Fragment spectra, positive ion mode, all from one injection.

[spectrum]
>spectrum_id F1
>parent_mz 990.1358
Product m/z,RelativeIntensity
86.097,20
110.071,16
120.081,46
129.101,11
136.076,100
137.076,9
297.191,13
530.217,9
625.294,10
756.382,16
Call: Small ions: 120.081 C8H10N+, 86.097 C5H12N+. Possible markers: 120.081 (phenylalanine immonium), 86.097 (leucine or isoleucine immonium). Retention time: 4.9 min.

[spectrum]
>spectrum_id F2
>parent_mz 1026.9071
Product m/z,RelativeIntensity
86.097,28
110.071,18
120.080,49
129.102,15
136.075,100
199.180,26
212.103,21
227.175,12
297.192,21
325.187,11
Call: Small ions: 120.080 C8H10N+, 86.097 C5H12N+. Possible markers: 120.080 (phenylalanine immonium), 86.097 (leucine or isoleucine immonium). Retention time: 4.7 min.

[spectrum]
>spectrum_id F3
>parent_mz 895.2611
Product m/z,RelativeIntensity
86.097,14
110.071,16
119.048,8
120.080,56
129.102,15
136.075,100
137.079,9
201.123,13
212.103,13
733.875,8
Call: Small ions: 120.080 C8H10N+, 86.097 C5H12N+. Possible markers: 120.080 (phenylalanine immonium). Retention time: 4.8 min.

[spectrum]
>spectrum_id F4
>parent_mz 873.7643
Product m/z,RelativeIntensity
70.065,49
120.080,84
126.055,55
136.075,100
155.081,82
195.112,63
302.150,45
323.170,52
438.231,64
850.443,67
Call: Small ions: 126.055 C6H8NO2+, 120.080 C8H10N+, 70.065 C4H8N+. Possible markers: 120.080 (phenylalanine immonium), 70.065 (proline immonium). Retention time: 4.6 min.

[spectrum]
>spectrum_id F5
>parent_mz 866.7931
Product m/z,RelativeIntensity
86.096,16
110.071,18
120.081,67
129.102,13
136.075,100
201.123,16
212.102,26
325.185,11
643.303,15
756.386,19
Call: Small ions: 120.081 C8H10N+, 110.071 C5H8N3+, 86.096 C5H12N+. Possible markers: 120.081 (phenylalanine immonium), 110.071 (histidine immonium), 86.096 (leucine or isoleucine immonium). Retention time: 4.6 min.

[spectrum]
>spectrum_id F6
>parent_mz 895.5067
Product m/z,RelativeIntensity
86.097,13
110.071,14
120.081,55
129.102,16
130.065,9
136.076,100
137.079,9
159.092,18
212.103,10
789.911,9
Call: Small ions: 159.092 C10H11N2+, 130.065 C9H8N+, 120.081 C8H10N+, 110.071 C5H8N3+, 86.097 C5H12N+. Possible markers: 159.092 (tryptophan immonium), 120.081 (phenylalanine immonium). Retention time: 5.1 min.

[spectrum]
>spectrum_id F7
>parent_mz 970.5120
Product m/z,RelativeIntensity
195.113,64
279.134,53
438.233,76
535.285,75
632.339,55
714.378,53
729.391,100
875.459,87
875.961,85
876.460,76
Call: Not annotated. Retention time: 4.4 min.

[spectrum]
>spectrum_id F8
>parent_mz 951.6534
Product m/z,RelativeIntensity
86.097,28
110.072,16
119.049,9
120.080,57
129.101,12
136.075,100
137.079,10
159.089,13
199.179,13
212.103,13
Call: Small ions: 120.080 C8H10N+, 86.097 C5H12N+. Possible markers: 120.080 (phenylalanine immonium), 86.097 (leucine or isoleucine immonium). Retention time: 5.1 min.

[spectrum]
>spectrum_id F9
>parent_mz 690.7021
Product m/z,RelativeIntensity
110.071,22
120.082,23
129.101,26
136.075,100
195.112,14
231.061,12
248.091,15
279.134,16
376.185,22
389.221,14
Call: Small ions: 120.082 C8H10N+, 110.071 C5H8N3+. Possible markers: 120.082 (phenylalanine immonium), 110.071 (histidine immonium). Retention time: 4.4 min.

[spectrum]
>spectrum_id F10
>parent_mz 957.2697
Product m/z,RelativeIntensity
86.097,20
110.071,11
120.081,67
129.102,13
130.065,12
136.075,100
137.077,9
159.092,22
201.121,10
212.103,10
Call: Small ions: 130.065 C9H8N+, 120.081 C8H10N+, 110.071 C5H8N3+, 86.097 C5H12N+. Possible markers: 120.081 (phenylalanine immonium), 86.097 (leucine or isoleucine immonium). Retention time: 5.0 min.

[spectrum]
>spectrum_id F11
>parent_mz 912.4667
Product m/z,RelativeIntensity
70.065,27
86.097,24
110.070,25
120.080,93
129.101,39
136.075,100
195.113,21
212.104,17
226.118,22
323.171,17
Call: Small ions: 120.080 C8H10N+, 110.070 C5H8N3+, 86.097 C5H12N+, 70.065 C4H8N+. Possible markers: 120.080 (phenylalanine immonium), 110.070 (histidine immonium), 86.097 (leucine or isoleucine immonium). Retention time: 4.6 min.

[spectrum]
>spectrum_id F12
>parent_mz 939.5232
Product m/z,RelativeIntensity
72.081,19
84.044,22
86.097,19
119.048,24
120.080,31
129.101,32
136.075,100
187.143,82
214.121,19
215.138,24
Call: Small ions: 120.080 C8H10N+, 86.097 C5H12N+, 84.044 C4H6NO+, 72.081 C4H10N+. Possible markers: 120.080 (phenylalanine immonium), 86.097 (leucine or isoleucine immonium), 84.044 (glutamate or glutamine fragment). Retention time: 4.9 min.

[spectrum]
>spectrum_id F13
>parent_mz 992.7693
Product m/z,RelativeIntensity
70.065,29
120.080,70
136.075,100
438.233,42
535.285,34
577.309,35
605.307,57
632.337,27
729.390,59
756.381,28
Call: Best ion formula, uncertain: C65H102NO6+. Some main peaks are unassigned, so the spectrum may be mixed. Retention time: 4.4 min.

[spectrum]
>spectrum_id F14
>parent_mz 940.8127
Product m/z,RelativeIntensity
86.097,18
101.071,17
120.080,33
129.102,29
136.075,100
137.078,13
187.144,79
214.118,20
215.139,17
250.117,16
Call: Small ions: 120.080 C8H10N+, 101.071 C4H9N2O+, 86.097 C5H12N+. Possible markers: 120.080 (phenylalanine immonium), 86.097 (leucine or isoleucine immonium). Retention time: 4.9 min.

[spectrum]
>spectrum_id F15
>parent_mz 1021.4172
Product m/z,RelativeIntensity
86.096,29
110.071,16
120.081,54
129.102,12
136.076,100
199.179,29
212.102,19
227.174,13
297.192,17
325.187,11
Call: Small ions: 120.081 C8H10N+, 110.071 C5H8N3+, 86.096 C5H12N+. Possible markers: 120.081 (phenylalanine immonium), 110.071 (histidine immonium), 86.096 (leucine or isoleucine immonium). Retention time: 4.9 min.

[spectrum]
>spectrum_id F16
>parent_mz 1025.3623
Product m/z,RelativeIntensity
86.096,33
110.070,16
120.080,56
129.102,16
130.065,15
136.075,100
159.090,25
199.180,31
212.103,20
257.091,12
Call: Small ions: 130.065 C9H8N+, 120.080 C8H10N+, 86.096 C5H12N+. Possible markers: 130.065 (indole methylene), 120.080 (phenylalanine immonium), 86.096 (leucine or isoleucine immonium). Retention time: 4.9 min.

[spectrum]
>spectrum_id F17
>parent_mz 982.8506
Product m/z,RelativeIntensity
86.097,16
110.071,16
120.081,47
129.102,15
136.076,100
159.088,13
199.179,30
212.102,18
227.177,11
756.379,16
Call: Small ions: 136.076 C8H10NO+, 120.081 C8H10N+, 110.071 C5H8N3+, 86.097 C5H12N+. Possible markers: 136.076 (tyrosine immonium), 120.081 (phenylalanine immonium), 110.071 (histidine immonium). Retention time: 4.8 min.

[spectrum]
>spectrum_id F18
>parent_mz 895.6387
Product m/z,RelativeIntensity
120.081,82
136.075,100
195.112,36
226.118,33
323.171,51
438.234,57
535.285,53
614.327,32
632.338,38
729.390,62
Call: Small ions: 120.081 C8H10N+. Possible markers: 120.081 (phenylalanine immonium). Retention time: 4.5 min.

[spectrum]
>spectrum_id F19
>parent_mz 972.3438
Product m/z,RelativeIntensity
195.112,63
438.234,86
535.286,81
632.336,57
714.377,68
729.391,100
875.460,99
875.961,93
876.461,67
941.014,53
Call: No confident match or formula. Retention time: 4.5 min.

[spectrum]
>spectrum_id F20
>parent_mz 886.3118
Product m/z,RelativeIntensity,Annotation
86.097,17,C5H12N+
110.071,20,C5H8N3+
120.080,80,C8H10N+
129.102,15,
136.075,100,C8H10NO+
155.082,13,C7H11N2O2+
199.181,27,C11H23N2O+
212.103,24,C9H14N3O3+
297.192,16,
325.187,18,
Call: Best ion formula, uncertain: C40H49KN9O12+. Estimated probability 0.52. Retention time: 4.6 min.

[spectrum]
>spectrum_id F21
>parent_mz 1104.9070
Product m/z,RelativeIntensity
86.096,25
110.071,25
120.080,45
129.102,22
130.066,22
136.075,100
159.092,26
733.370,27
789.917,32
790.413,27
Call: Small ions: 159.092 C10H11N2+, 130.066 C9H8N+, 120.080 C8H10N+, 110.071 C5H8N3+, 86.096 C5H12N+. Possible markers: 159.092 (tryptophan immonium), 130.066 (indole methylene), 120.080 (phenylalanine immonium). Retention time: 4.4 min.

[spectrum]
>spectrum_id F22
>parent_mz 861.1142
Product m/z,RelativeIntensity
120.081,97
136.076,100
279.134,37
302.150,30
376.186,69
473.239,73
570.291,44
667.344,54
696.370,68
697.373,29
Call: Small ions: 136.076 C8H10NO+, 120.081 C8H10N+. Possible markers: 136.076 (tyrosine immonium), 120.081 (phenylalanine immonium). Retention time: 4.5 min.

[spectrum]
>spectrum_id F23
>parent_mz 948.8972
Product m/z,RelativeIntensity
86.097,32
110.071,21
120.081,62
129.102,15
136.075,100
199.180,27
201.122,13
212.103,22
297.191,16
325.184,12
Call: Small ions: 120.081 C8H10N+, 110.071 C5H8N3+, 86.097 C5H12N+. Possible markers: 120.081 (phenylalanine immonium), 110.071 (histidine immonium), 86.097 (leucine or isoleucine immonium). Retention time: 4.9 min.

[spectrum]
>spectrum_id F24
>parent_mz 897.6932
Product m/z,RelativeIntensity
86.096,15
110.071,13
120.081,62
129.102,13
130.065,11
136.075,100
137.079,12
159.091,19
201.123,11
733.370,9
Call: Small ions: 159.091 C10H11N2+, 130.065 C9H8N+, 120.081 C8H10N+, 110.071 C5H8N3+, 86.096 C5H12N+. Possible markers: 159.091 (tryptophan immonium), 120.081 (phenylalanine immonium), 86.096 (leucine or isoleucine immonium). Retention time: 5.0 min.

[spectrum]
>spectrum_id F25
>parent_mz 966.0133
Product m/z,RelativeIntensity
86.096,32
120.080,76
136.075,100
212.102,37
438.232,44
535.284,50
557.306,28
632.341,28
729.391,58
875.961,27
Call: Small ions: 120.080 C8H10N+, 86.096 C5H12N+. Possible markers: 120.080 (phenylalanine immonium), 86.096 (leucine or isoleucine immonium). Retention time: 4.6 min.

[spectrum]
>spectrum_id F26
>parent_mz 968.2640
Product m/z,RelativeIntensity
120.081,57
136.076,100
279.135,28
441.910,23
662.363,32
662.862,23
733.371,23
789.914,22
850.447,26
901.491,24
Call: Small ions: 120.081 C8H10N+. Possible markers: 120.081 (phenylalanine immonium). Retention time: 4.4 min.

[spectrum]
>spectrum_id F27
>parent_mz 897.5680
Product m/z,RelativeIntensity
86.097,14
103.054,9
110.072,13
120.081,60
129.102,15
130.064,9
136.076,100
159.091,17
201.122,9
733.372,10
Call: Small ions: 159.091 C10H11N2+, 130.064 C9H8N+, 120.081 C8H10N+, 103.054 C8H7+, 86.097 C5H12N+. Possible markers: 159.091 (tryptophan immonium), 120.081 (phenylalanine immonium). Retention time: 5.0 min.

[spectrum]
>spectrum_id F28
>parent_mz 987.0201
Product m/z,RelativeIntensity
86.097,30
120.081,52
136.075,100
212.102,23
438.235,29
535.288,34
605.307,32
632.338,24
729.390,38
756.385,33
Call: Small ions: 120.081 C8H10N+, 86.097 C5H12N+. Possible markers: 120.081 (phenylalanine immonium), 86.097 (leucine or isoleucine immonium). Retention time: 4.4 min.

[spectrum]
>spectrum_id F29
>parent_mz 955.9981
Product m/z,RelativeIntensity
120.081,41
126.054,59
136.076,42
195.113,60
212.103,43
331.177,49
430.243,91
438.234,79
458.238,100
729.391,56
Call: Small ions: 136.076 C8H10NO+, 120.081 C8H10N+. Possible markers: 136.076 (tyrosine immonium), 120.081 (phenylalanine immonium). Retention time: 4.4 min.

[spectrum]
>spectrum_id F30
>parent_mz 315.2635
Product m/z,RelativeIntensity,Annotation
81.070,1,
85.101,2,
95.085,2,
137.132,2,
155.143,15,C10H19O+ (loss of C7H16N2O2)
156.146,1,
212.201,100,C13H26NO+ (loss of C4H9NO2)
213.204,10,
214.208,1,
Call: Tentatively 2-[3-(decanoylamino)propyl-dimethylazaniumyl]acetate, CCCCCCCCCC(=O)NCCC[N+](C)(C)CC(=O)[O-] (C17H34N2O3, [M+H]+). Estimated probability 0.54. Retention time: 4.7 min.
Chance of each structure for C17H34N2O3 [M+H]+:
2-[3-(decanoylamino)propyl-dimethylazaniumyl]acetate, CCCCCCCCCC(=O)NCCC[N+](C)(C)CC(=O)[O-] 0.54
other 0.46

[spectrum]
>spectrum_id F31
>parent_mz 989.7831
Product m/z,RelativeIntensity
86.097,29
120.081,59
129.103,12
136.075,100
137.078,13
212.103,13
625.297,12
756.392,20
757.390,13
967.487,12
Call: Small ions: 120.081 C8H10N+, 86.097 C5H12N+. Possible markers: 120.081 (phenylalanine immonium), 86.097 (leucine or isoleucine immonium). Retention time: 4.8 min.

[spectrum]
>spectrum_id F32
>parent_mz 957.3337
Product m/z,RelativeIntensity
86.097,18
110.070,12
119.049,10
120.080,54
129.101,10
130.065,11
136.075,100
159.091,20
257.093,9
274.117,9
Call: Small ions: 159.091 C10H11N2+, 130.065 C9H8N+, 120.080 C8H10N+, 86.097 C5H12N+. Possible markers: 159.091 (tryptophan immonium), 120.080 (phenylalanine immonium), 86.097 (leucine or isoleucine immonium). Retention time: 5.0 min.

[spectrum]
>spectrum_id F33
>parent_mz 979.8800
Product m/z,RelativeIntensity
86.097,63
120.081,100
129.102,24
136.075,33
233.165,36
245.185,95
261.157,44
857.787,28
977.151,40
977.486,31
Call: Small ions: 120.081 C8H10N+, 86.097 C5H12N+. Possible markers: 120.081 (phenylalanine immonium), 86.097 (leucine or isoleucine immonium). Retention time: 4.4 min.

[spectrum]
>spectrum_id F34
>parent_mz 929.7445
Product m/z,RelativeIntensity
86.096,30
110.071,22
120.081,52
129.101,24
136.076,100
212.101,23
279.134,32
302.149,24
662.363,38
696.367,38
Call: Small ions: 136.076 C8H10NO+, 120.081 C8H10N+, 110.071 C5H8N3+, 86.096 C5H12N+. Possible markers: 136.076 (tyrosine immonium), 120.081 (phenylalanine immonium), 110.071 (histidine immonium). Retention time: 4.4 min.

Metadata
Organism or sample type: Homo sapiens
Mass spectrometer: maXis
Sample metadata: time: time point 3; material: saliva; extract: methanol
Study: SEED - Saliva Metabolomics
Tags: SEED, Saliva
Accession: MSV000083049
